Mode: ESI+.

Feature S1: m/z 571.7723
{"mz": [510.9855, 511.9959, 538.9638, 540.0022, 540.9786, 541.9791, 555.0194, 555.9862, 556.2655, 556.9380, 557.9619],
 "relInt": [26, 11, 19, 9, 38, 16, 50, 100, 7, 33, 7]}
Likely inorganic or metal-containing ion. (p = 0.65). Elutes at 9.1 min.

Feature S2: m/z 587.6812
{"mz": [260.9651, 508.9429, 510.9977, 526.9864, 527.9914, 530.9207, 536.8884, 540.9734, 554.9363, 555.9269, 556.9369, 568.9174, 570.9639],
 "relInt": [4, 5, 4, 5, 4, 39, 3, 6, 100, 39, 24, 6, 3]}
Likely inorganic or metal-containing ion. (p = 0.65). Elutes at 7.5 min.

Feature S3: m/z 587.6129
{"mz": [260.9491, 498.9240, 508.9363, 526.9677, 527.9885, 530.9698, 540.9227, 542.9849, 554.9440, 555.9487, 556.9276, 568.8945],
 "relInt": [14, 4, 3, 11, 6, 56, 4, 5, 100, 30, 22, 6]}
Likely inorganic or metal-containing ion. (p = 0.65). Elutes at 7.6 min.

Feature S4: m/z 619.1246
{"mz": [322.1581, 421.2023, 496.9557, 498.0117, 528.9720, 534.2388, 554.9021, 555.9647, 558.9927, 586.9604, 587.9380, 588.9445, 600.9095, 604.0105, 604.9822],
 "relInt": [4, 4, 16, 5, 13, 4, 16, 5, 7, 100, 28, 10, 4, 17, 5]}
Likely inorganic or metal-containing ion. (p = 0.65). Elutes at 8.0 min.

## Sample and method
Sample origin: Fungi
Acquired on: amaZon X
Preparation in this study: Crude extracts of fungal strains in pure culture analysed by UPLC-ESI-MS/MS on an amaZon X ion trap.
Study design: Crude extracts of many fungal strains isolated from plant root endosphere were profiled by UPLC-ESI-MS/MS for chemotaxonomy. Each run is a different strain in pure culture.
Method: UPLC-ESI-MS/MS, amaZon X
Setting: root endosphere isolate
Material: crude extract of pure fungal culture
Data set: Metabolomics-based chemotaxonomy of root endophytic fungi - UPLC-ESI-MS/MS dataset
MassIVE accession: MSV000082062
